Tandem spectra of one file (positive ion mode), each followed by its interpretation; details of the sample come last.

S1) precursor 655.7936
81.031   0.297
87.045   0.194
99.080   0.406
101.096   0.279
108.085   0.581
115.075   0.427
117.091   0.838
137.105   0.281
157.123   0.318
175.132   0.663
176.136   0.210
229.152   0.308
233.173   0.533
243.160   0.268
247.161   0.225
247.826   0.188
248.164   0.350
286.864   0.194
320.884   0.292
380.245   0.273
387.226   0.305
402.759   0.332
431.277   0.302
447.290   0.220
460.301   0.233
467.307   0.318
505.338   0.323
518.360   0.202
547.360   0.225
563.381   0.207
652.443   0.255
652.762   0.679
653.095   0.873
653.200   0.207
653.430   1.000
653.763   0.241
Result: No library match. Formula: undetermined. Low-mass fragments fit 117.091 C6H13O2+, 115.075 C6H11O2+, 101.096 C6H13O+, 87.045 C4H7O2+. tR 552 s.

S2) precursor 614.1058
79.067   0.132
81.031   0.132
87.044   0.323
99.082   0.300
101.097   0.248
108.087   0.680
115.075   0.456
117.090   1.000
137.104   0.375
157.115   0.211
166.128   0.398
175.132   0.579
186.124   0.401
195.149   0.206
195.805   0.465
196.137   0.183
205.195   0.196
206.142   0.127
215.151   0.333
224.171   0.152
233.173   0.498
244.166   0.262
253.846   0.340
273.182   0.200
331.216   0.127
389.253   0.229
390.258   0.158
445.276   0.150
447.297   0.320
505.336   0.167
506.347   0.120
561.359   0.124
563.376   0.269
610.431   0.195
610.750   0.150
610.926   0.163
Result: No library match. Formula: undetermined. Low-mass fragments fit 115.075 C6H11O2+, 101.097 C6H13O+, 87.044 C4H7O2+. tR 548 s.

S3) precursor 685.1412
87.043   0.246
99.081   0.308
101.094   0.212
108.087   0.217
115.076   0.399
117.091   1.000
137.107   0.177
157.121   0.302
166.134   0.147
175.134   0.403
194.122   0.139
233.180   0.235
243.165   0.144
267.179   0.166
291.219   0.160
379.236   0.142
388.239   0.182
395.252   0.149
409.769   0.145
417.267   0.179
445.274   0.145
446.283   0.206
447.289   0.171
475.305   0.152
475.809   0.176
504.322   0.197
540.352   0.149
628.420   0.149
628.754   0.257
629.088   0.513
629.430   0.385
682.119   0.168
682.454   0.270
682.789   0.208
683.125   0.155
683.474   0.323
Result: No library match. Formula: undetermined. Low-mass fragments fit 166.134 C9H16N3+, 137.107 C8H13N2+, 117.091 C6H13O2+, 99.081 C6H11O+. tR 548 s.

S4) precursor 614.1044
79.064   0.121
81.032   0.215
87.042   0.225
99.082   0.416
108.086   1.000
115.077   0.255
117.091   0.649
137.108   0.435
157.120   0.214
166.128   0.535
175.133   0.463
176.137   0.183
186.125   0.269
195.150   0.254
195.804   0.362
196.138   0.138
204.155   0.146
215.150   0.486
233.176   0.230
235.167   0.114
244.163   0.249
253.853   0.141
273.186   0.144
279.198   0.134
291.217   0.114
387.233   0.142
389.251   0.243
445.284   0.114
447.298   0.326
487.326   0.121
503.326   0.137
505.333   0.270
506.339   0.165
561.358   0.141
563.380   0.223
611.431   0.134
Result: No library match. Formula: undetermined. Low-mass fragments fit 137.108 C8H13N2+, 117.091 C6H13O2+. tR 550 s.

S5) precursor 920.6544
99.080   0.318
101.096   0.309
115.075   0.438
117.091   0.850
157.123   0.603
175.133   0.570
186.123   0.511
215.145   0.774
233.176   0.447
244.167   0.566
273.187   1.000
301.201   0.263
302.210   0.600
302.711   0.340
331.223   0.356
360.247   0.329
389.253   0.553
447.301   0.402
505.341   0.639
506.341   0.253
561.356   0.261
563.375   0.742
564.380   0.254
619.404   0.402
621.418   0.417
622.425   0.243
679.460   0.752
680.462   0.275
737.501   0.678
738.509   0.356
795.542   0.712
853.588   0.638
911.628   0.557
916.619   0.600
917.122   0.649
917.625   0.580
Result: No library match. Formula: undetermined. Low-mass fragments fit 157.123 C9H17O2+, 117.091 C6H13O2+, 115.075 C6H11O2+, 101.096 C6H13O+. tR 551 s.

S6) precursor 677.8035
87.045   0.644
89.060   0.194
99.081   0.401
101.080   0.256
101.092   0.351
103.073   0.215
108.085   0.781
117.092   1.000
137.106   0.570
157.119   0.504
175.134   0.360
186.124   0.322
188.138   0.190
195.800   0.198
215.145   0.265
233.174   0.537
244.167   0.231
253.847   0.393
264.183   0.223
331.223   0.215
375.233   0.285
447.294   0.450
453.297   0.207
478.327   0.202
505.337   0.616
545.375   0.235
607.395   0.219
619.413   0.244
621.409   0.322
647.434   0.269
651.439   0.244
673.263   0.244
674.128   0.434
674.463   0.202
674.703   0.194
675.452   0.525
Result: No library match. Formula: undetermined. Low-mass fragments fit 99.081 C6H11O+, 89.060 C4H9O2+. Often a marker: 89.060 (polyethylene glycol unit); isomers are possible. tR 547 s.

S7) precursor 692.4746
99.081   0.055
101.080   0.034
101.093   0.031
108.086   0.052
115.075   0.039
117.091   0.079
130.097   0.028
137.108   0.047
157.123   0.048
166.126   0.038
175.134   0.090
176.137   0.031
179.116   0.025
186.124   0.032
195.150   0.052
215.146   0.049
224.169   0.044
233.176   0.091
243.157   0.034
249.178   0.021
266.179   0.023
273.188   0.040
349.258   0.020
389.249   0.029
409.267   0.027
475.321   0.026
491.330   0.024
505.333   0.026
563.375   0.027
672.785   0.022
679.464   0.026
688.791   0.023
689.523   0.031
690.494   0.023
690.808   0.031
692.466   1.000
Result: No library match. Formula: undetermined. Low-mass fragments fit 130.097 C5H12N3O+, 117.091 C6H13O2+, 115.075 C6H11O2+. tR 546 s.

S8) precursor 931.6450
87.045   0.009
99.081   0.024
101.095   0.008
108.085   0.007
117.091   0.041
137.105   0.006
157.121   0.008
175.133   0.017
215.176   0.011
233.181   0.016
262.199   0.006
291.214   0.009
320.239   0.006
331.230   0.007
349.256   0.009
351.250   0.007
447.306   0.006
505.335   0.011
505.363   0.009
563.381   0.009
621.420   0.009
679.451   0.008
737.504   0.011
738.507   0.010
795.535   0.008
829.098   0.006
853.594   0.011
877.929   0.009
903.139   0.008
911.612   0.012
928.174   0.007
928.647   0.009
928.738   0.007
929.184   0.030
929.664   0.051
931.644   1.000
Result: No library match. Formula: undetermined. Neutral losses: C6H6 to 853.594. Low-mass fragments fit 117.091 C6H13O2+. tR 549 s.

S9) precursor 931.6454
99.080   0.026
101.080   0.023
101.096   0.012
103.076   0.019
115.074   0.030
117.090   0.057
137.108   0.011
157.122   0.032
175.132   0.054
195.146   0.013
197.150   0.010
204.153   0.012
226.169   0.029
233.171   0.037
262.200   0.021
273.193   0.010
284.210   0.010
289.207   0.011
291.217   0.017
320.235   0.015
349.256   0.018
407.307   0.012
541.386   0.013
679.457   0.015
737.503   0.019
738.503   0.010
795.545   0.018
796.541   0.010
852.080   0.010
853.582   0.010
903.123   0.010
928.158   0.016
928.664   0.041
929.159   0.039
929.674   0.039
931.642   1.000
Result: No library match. Formula: undetermined. Low-mass fragments fit 103.076 C5H11O2+, 101.096 C6H13O+. tR 547 s.

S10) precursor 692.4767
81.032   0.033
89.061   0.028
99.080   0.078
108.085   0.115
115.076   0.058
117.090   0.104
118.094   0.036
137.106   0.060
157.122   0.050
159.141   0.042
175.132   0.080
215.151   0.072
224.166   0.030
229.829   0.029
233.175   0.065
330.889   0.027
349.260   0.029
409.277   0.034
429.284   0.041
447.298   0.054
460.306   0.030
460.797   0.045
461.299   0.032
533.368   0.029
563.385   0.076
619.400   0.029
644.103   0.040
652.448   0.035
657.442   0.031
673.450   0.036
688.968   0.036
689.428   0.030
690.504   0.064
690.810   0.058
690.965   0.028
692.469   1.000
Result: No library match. Formula: undetermined. Low-mass fragments fit 157.122 C9H17O2+, 115.076 C6H11O2+, 99.080 C6H11O+. tR 545 s.

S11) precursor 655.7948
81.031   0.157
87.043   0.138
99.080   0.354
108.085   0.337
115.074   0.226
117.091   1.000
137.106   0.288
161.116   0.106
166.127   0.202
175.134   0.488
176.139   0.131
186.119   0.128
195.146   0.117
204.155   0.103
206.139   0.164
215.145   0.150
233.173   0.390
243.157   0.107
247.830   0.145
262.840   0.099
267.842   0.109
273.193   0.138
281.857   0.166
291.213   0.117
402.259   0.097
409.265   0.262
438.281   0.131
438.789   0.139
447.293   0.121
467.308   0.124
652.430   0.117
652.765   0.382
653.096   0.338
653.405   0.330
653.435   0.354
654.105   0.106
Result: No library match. Formula: undetermined. Low-mass fragments fit 117.091 C6H13O2+, 99.080 C6H11O+. tR 552 s.

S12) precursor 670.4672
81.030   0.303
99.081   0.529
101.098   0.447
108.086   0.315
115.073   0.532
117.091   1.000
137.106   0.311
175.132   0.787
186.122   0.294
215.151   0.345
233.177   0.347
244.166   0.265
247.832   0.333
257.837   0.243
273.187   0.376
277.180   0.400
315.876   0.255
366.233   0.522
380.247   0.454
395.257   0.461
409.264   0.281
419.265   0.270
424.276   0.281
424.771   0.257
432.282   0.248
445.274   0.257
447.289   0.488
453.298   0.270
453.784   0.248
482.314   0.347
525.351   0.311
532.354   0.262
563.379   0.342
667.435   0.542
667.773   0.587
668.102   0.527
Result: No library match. Formula: undetermined. Low-mass fragments fit 117.091 C6H13O2+, 99.081 C6H11O+. tR 552 s.

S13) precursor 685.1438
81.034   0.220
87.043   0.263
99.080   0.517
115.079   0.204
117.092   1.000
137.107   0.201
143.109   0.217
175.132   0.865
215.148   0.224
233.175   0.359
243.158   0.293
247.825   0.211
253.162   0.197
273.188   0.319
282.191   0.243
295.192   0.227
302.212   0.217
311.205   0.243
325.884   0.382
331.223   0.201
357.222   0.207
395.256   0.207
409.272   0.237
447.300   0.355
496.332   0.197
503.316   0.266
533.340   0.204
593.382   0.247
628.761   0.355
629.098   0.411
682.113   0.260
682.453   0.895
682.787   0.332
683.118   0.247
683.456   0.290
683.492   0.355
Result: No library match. Formula: undetermined. Low-mass fragments fit 137.107 C8H13N2+, 81.034 C5H5O+. tR 546 s.

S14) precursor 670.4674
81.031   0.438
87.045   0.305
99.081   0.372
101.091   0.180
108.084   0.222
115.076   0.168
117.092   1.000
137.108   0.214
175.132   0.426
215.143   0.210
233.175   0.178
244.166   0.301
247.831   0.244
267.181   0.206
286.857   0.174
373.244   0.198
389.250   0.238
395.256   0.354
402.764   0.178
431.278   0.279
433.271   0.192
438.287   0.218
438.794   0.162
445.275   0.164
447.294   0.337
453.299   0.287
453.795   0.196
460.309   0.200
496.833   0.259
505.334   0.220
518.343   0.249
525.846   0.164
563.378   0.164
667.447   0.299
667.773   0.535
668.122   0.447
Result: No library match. Formula: undetermined. Low-mass fragments fit 137.108 C8H13N2+, 115.076 C6H11O2+, 99.081 C6H11O+. tR 551 s.

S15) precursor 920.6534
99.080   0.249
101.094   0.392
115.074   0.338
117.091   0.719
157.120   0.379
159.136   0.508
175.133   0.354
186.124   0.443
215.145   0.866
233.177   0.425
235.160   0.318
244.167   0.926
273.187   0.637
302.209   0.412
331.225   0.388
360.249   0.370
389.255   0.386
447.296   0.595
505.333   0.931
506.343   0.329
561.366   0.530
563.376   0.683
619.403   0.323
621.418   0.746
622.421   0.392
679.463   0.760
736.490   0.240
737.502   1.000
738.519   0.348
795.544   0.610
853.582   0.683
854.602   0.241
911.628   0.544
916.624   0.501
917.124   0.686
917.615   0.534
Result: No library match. Formula: undetermined. Low-mass fragments fit 117.091 C6H13O2+. tR 549 s.

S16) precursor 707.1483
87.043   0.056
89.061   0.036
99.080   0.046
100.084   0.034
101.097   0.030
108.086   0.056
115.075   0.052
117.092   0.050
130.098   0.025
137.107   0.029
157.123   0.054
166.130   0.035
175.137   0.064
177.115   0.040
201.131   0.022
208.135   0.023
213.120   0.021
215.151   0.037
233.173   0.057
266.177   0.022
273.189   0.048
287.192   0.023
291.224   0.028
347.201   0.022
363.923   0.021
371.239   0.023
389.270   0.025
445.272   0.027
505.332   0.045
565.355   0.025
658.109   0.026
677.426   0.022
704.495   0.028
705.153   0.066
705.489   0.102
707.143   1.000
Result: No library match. Formula: undetermined. Low-mass fragments fit 157.123 C9H17O2+, 137.107 C8H13N2+, 115.075 C6H11O2+, 99.080 C6H11O+. tR 544 s.
